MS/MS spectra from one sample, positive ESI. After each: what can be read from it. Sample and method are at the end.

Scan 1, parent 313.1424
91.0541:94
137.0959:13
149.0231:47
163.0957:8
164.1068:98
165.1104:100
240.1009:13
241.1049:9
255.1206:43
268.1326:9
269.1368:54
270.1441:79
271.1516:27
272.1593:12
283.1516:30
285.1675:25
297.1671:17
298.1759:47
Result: Tentative composition C19H21O4+. This scan alone may not settle the call. It comes off at 328 s.

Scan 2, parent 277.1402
79.0544:11 [C6H7+]
83.0492:45 [C5H7O+]
93.0699:17 [C7H9+]
95.0853:5 [C7H11+]
102.1328:3
107.0857:5 [C8H11+]
121.1010:12 [C9H13+]
133.1014:5 [C10H13+]
135.1169:11 [C10H15+]
161.0958:21 [C11H13O+]
161.1315:3 [C12H17+]
175.1111:3 [C12H15O+]
179.1427:6 [C12H19O+]
185.1311:3
203.1068:13 [C13H15O2+]
221.1173:14 [C13H17O3+]
259.2062:3
277.1397:100 [C14H22NaO4+ (precursor)]
Result: C14H22NaO4+; most likely C14H22O4 as [M+Na]+. No structure assigned. This scan alone may not settle the call. It comes off at 314 s.

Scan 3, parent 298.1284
88.0215:34 [C3H6NS+]
116.0527:100 [C5H10NS+]
148.0248:7 [C5H10NS2+]
298.1279:11 [C15H24NOS2+ (precursor)]
Result: Tentative composition C15H24NOS2+. It comes off at 310 s.

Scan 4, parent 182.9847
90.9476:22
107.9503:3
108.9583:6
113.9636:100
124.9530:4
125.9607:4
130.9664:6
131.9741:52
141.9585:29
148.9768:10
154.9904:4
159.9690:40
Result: Likely iron adduct ion: FeC5H7N2O2+. It comes off at 324 s.

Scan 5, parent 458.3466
85.1012:22 [C6H13+]
87.0440:4
89.0596:79
93.0698:8 [C7H9+]
119.0854:3
121.0646:73 [C8H9O+]
133.0857:59
147.0802:10 [C10H11O+]
165.0908:54 [C10H13O2+]
177.1121:10
209.1170:22 [C12H17O3+]
227.1274:6 [C12H19O4+]
247.2052:18 [C17H27O+]
271.1533:4
291.2311:21
315.1796:100 [C16H27O6+]
441.3203:25 [C25H45O6+]
Result: [M+NH4]+ of C25H44O6; a weak lead is CCCCCCCCCc1ccc(OCCOCCOCCOCCOCCO)cc1 or something close to it. It comes off at 338 s.
Ranked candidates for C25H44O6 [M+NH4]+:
  CCCCCCC(C)(C)c1ccc(OCCOCCOCCOCCOCCO)cc1 28%
  CCCCCCCCCc1ccc(OCCOCCOCCOCCOCCO)cc1 14%
  not listed 58%

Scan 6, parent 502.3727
85.1012:20 [C6H13+]
87.0441:8 [C4H7O2+]
89.0597:100
93.0698:6 [C7H9+]
121.0646:63 [C8H9O+]
133.0858:69
147.0803:14 [C10H11O+]
149.0960:7 [C10H13O+]
163.1115:6 [C11H15O+]
165.0908:45 [C10H13O2+]
177.1120:20
209.1169:15 [C12H17O3+]
247.2054:24 [C17H27O+]
271.1537:5 [C14H23O5+]
291.2312:42
335.2575:5
359.2061:52 [C18H31O7+]
485.3465:31 [C27H49O7+]
Result: [M+NH4]+ of C27H48O7; a weak lead is CCCCCCCCCc1ccc(OCCOCCOCCOCCOCCOCCO)cc1 or something close to it. Class: Benzene and substituted derivatives. It comes off at 338 s.
Ranked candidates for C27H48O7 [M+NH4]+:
  CCCCCCC(C)(C)c1ccc(OCCOCCOCCOCCOCCOCCO)cc1 21%
  CCCCCCCCCc1ccc(OCCOCCOCCOCCOCCOCCO)cc1 14%
  not listed 65%

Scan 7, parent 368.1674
160.0755:1 [C10H10NO+]
161.0832:1
174.0908:1
177.0365:1
185.0832:1
194.0630:2 [C10H12NOS+]
203.0394:1
218.0631:14 [C12H12NOS+]
219.0709:5 [C12H13NOS+•]
292.1328:1 [C19H18NO2+]
310.0887:2 [C18H16NO2S+]
320.1639:1 [C21H22NO2+]
325.1123:22 [C19H19NO2S+•]
335.1870:3 [C22H25NO2+•]
338.1198:1 [C20H20NO2S+]
340.1360:1
353.1439:7 [C21H23NO2S+•]
368.1671:100 [C22H26NO2S+ (precursor)]
Result: C22H26NO2S+; most likely C22H25NO2S as [M+H]+. No structure assigned. It comes off at 334 s.

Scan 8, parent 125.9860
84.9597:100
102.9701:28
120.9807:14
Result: Likely calcium adduct ion: CaC3H4NO2+. It comes off at 329 s.

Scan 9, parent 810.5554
85.1011:17 [C6H13+]
87.0440:30 [C4H7O2+]
89.0597:100 [C4H9O2+]
121.0646:13 [C8H9O+]
131.0702:10 [C6H11O3+]
133.0858:62 [C6H13O3+]
135.0803:6 [C9H11O+]
147.0803:10 [C10H11O+]
149.0954:7 [C10H13O+]
163.1115:5 [C11H15O+]
165.0909:5 [C10H13O2+]
175.0969:6 [C8H15O4+]
177.1119:18 [C8H17O4+]
184.0729:4
247.2054:22 [C17H27O+]
273.2193:4
291.2308:24 [C19H31O2+]
810.5572:5 [C41H80NO14+ (precursor)]
Result: [M+NH4]+ of C41H76O14; a weak lead is CCCCCCCCCc1ccc(OCCOCCOCCOCCOCCOCCOCCOCCOCCOCCOCCOCCOCCO)cc1 or something close to it. Class: Phenol ethers. It comes off at 331 s.
Ranked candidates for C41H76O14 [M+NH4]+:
  CCCCCCCCCc1ccc(OCCOCCOCCOCCOCCOCCOCCOCCOCCOCCOCCOCCOCCO)cc1 23%
  CCCCCCC(C)(C)c1ccc(OCCOCCOCCOCCOCCOCCOCCOCCOCCOCCOCCOCCOCCO)cc1 5%
  CCC(C)CCC(CC)c1ccc(OCCOCCOCCOCCOCCOCCOCCOCCOCCOCCOCCOCCOCCO)cc1 5%
  CCCCCC(C)(CC)c1ccc(OCCOCCOCCOCCOCCOCCOCCOCCOCCOCCOCCOCCOCCO)cc1 3%
  not listed 64%

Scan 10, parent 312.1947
119.0854:1
122.0598:1
137.0959:3 [C9H13O+]
147.0800:2 [C10H11O+]
162.0912:3 [C10H12NO+]
164.1068:45 [C10H14NO+]
227.0939:1
240.1015:3 [C15H14NO2+]
254.1169:3 [C16H16NO2+]
268.1326:10 [C17H18NO2+]
269.1404:20 [C17H19NO2+•]
270.1482:6 [C17H20NO2+]
271.1560:3
282.1483:2
284.1642:7 [C18H22NO2+]
296.1636:4 [C19H22NO2+]
297.1714:9 [C19H23NO2+•]
312.1948:100 [C20H26NO2+ (precursor)]
Result: [M+H]+ of C20H25NO2; a weak lead is CC1=CC(=O)C(C(C)C)=CC1=Nc1cc(C(C)C)c(O)cc1C or something close to it. It comes off at 328 s.
Ranked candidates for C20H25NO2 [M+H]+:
  CC1=CC(=O)C(C(C)C)=CC1=Nc1cc(C(C)C)c(O)cc1C 41%
  not listed 59%

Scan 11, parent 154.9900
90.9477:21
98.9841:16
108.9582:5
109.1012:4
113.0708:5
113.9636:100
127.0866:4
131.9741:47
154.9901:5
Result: Reads as inorganic or metal-containing ion. It comes off at 326 s.

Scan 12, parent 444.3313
88.0759:4
89.0597:23
103.9680:3
111.0440:5 [C6H7O2+]
119.0854:100 [C9H11+]
120.0889:14
121.0647:19 [C8H9O+]
133.0647:6 [C9H9O+]
133.0860:16
135.0804:6 [C9H11O+]
165.0906:16 [C10H13O2+]
204.8893:4
209.1168:5 [C12H17O3+]
233.1912:5
277.2148:6
315.1796:50 [C16H27O6+ from *c1ccc(OCCOCCOCCOCCOCCO)cc1]
366.3091:4
427.3047:13 [C24H43O6+]
Result: Likely CC(C)(C)CC(C)(C)c1ccc(OCCOCCOCCOCCOCCO)cc1 (C24H42O6, [M+NH4]+). Class: Benzene and substituted derivatives. It comes off at 317 s.
Ranked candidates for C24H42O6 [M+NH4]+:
  CC(C)(C)CC(C)(C)c1ccc(OCCOCCOCCOCCOCCO)cc1 74%
  not listed 26%

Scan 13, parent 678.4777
85.1013:16 [C6H13+]
87.0440:19 [C4H7O2+]
89.0596:100 [C4H9O2+]
121.0646:20 [C8H9O+]
131.0702:6 [C6H11O3+]
133.0858:70 [C6H13O3+]
135.0803:8 [C9H11O+]
147.0803:8 [C10H11O+]
149.0959:12 [C10H13O+]
163.1119:8 [C11H15O+]
165.0909:9 [C10H13O2+]
177.1121:21 [C8H17O4+]
247.2046:22 [C17H27O+]
291.2309:39 [C19H31O2+]
335.2569:7 [C21H35O3+]
661.4515:8 [C35H65O11+]
678.4813:3 [C35H68NO11+ (precursor)]
Result: [M+NH4]+ of C35H64O11; a weak lead is CCCCCCCCCc1ccc(OCCOCCOCCOCCOCCOCCOCCOCCOCCOCCO)cc1 or something close to it. It comes off at 335 s.
Ranked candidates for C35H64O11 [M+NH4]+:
  CCCCCCCCCc1ccc(OCCOCCOCCOCCOCCOCCOCCOCCOCCOCCO)cc1 18%
  CCCCCCC(C)(C)c1ccc(OCCOCCOCCOCCOCCOCCOCCOCCOCCOCCO)cc1 14%
  CC(C)CC(C)CC(C)c1ccc(OCCOCCOCCOCCOCCOCCOCCOCCOCCOCCO)cc1 6%
  not listed 62%

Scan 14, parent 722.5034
85.1012:19 [C6H13+]
87.0441:28 [C4H7O2+]
89.0597:100 [C4H9O2+]
121.0645:14 [C8H9O+]
131.0702:10 [C6H11O3+]
133.0858:72 [C6H13O3+]
135.0802:5 [C9H11O+]
147.0804:13 [C10H11O+]
149.0960:7 [C10H13O+]
163.1117:5 [C11H15O+]
165.0907:9 [C10H13O2+]
177.1122:19 [C8H17O4+]
191.1064:4 [C12H15O2+]
247.2057:28 [C17H27O+]
273.2214:5 [C19H29O+]
291.2310:36 [C19H31O2+]
335.2571:5 [C21H35O3+]
705.4789:6 [C37H69O12+]
Result: [M+NH4]+ of C37H68O12; a weak lead is CCCCCCCCCc1ccc(OCCOCCOCCOCCOCCOCCOCCOCCOCCOCCOCCO)cc1 or something close to it. It comes off at 333 s.
Ranked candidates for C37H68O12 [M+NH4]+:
  CCCCCCCCCc1ccc(OCCOCCOCCOCCOCCOCCOCCOCCOCCOCCOCCO)cc1 37%
  CCCCCCC(C)(C)c1ccc(OCCOCCOCCOCCOCCOCCOCCOCCOCCOCCOCCO)cc1 11%
  CCC(C)CCC(CC)c1ccc(OCCOCCOCCOCCOCCOCCOCCOCCOCCOCCOCCO)cc1 6%
  not listed 46%

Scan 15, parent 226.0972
79.0542:4 [C6H7+]
107.0491:26 [C7H7O+ from *c1cc(C)ccc1O]
114.9562:3
115.9640:3
120.0555:40 [C6H6N3+ from *n1nc2ccccc2n1]
132.9664:1
161.9696:5
162.0078:4
166.0731:1
183.0677:4
198.0994:3
226.0974:100 [C13H12N3O+ (precursor)]
Result: Likely Drometrizole, Cc1ccc(O)c(-n2nc3ccccc3n2)c1 (C13H11N3O, [M+H]+). This scan alone may not settle the call. It comes off at 320 s.
Ranked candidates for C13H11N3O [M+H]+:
  Drometrizole, Cc1ccc(O)c(-n2nc3ccccc3n2)c1 81%
  3-(benzotriazol-2-yl)-4-methylphenol, Cc1ccc(O)cc1-n1nc2ccccc2n1 3%
  not listed 16%

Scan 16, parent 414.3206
85.1012:19 [C6H13+]
89.0596:46
93.0698:7 [C7H9+]
97.0647:24 [C6H9O+]
119.0853:16 [C9H11+]
121.0646:60 [C8H9O+]
133.0646:66 [C9H9O+]
133.0857:24
147.0802:6 [C10H11O+]
165.0909:42 [C10H13O2+]
177.1121:6
183.1013:5 [C10H15O3+]
209.1170:11 [C12H17O3+]
247.1326:31
247.2045:5
271.1534:100 [C14H23O5+]
291.2312:6
397.2948:11 [C23H41O5+]
Result: C23H44NO5+; most likely C23H40O5 as [M+NH4]+. No structure assigned. It comes off at 339 s.
Ranked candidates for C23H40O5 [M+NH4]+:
  CCCCCCC(C)(C)c1ccc(OCCOCCOCCOCCO)cc1 30%
  not listed 70%

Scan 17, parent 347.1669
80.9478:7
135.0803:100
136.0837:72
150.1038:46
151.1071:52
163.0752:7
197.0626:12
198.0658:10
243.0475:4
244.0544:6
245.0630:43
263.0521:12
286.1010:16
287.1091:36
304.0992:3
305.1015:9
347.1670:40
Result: Small ions: 151.1071 C5H15N2O3+, 135.0803 C9H11O+. Ranked ion formulas (unconfirmed): C12H23N6O6+, score 0.09. It comes off at 334 s.

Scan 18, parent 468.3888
89.0597:100
133.0858:69
177.1121:23
195.1227:4
239.1490:4 [C10H23O6+]
283.1746:68 [C12H27O7+]
Result: C24H54NO7+; most likely C24H50O7 as [M+NH4]+. No structure assigned. Class: Organooxygen compounds. It comes off at 343 s.
Ranked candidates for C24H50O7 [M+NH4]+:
  Hexaethylene glycol monododecyl ether, CCCCCCCCCCCCOCCOCCOCCOCCOCCOCCO 38%
  CCCCCCCCCCC(C)OCCOCCOCCOCCOCCOCCO (in silico) 5%
  not listed 57%

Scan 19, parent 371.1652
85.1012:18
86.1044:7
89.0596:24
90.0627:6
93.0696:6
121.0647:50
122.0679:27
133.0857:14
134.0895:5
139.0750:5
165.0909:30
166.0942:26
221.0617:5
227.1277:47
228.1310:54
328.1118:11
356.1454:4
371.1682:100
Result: Small ions: 93.0696 C7H9+, 89.0596 C4H9O2+, 85.1012 C6H13+. Possible markers: 89.0596 (polyethylene glycol unit). It comes off at 337 s.

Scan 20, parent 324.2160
149.0232:100 [C8H5O3+]
205.0859:11
264.2683:22
301.0585:3
Result: C18H30NO4+; most likely C18H26O4 as [M+NH4]+. No structure assigned. It comes off at 330 s.
Ranked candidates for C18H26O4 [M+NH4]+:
  1-O-butyl 2-O-hexyl benzene-1,2-dicarboxylate, CCCCCCOC(=O)c1ccccc1C(=O)OCCCC 18%
  not listed 82%

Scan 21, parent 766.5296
85.1012:21 [C6H13+]
87.0441:25 [C4H7O2+]
89.0597:100 [C4H9O2+]
121.0647:13 [C8H9O+]
131.0702:8 [C6H11O3+]
133.0858:59 [C6H13O3+]
135.0805:4
147.0804:10 [C10H11O+]
149.0960:6 [C10H13O+]
163.1116:6 [C11H15O+]
165.0908:8 [C10H13O2+]
175.0967:5 [C8H15O4+]
177.1124:14 [C8H17O4+]
247.2053:25 [C17H27O+]
273.2208:4
291.2313:30 [C19H31O2+]
335.2579:4
766.5338:5 [C39H76NO13+ (precursor)]
Result: [M+NH4]+ of C39H72O13; a weak lead is CCCCCCCCCc1ccc(OCCOCCOCCOCCOCCOCCOCCOCCOCCOCCOCCOCCO)cc1 or something close to it. It comes off at 332 s.
Ranked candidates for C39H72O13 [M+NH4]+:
  CCCCCCCCCc1ccc(OCCOCCOCCOCCOCCOCCOCCOCCOCCOCCOCCOCCO)cc1 33%
  CCCCCCC(C)(C)c1ccc(OCCOCCOCCOCCOCCOCCOCCOCCOCCOCCOCCOCCO)cc1 4%
  not listed 63%

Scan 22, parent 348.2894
81.0700:28 [C6H9+]
91.0540:18 [C7H7+]
93.0699:30 [C7H9+]
95.0854:20 [C7H11+]
105.0696:18 [C8H9+]
107.0853:15 [C8H11+]
119.0853:24 [C9H11+]
121.1011:25 [C9H13+]
133.1010:26 [C10H13+]
151.0962:16
203.1788:20 [C15H23+]
245.2259:8 [C18H29+]
269.2260:17 [C20H29+]
287.2357:18 [C20H31O+]
291.0776:100
306.1000:26
333.1246:90
348.2898:21 [C22H38NO2+ (precursor)]
Result: Ion formula C22H38NO2+; adduct and structure open. It comes off at 342 s.

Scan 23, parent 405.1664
80.9480:3
83.0491:24 [C5H7O+]
105.0334:10 [C7H5O+]
133.0646:100 [C9H9O+]
177.0660:5
233.1173:58 [C14H17O3+]
405.1665:54 [C23H26NaO5+ (precursor)]
Result: Tentative composition C23H26NaO5+. This scan alone may not settle the call. It comes off at 338 s.
Ranked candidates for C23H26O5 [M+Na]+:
  COc1ccc(C2CC(=O)c3c(OC)cc(OC)c(CC=C(C)C)c3O2)cc1 13%
  not listed 87%

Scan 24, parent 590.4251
85.1012:21 [C6H13+]
87.0441:16 [C4H7O2+]
89.0596:100
121.0646:29 [C8H9O+]
131.0702:6 [C6H11O3+]
133.0858:76
147.0802:12 [C10H11O+]
149.0958:7 [C10H13O+]
163.1114:5 [C11H15O+]
165.0909:22 [C10H13O2+]
177.1120:21
209.1168:7 [C12H17O3+]
247.2053:29 [C17H27O+]
273.2213:5 [C19H29O+]
291.2312:44 [C19H31O2+]
335.2581:8
447.2586:9 [C22H39O9+]
573.3987:18 [C31H57O9+]
Result: [M+NH4]+ of C31H56O9; a weak lead is CCCCCCCCCc1ccc(OCCOCCOCCOCCOCCOCCOCCOCCO)cc1 or something close to it. It comes off at 336 s.
Ranked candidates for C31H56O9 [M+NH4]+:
  CCCCCCCCCc1ccc(OCCOCCOCCOCCOCCOCCOCCOCCO)cc1 30%
  CCCCCCC(C)(C)c1ccc(OCCOCCOCCOCCOCCOCCOCCOCCO)cc1 20%
  not listed 50%

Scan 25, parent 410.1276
105.0698:100 [C8H9+]
153.0464:5 [C9H10Cl+]
181.0410:5 [C10H10ClO+]
217.0180:45 [C10H11Cl2O+]
260.0240:5 [C11H12Cl2NO2+]
356.1410:10 [C21H23ClNO2+]
410.1279:77 [C21H26Cl2NO3+ (precursor)]
Result: C21H26Cl2NO3+; most likely C21H25Cl2NO3 as [M+H]+. No structure assigned. It comes off at 340 s.

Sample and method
Organism: Homo sapiens
Mass spectrometer: Q Exactive
Material: tooth powder
Extract: methanol-water (1:1)
Method: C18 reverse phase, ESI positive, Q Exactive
Clinical group: no disease reported
Data set: phase2 1000 teeth
Accession: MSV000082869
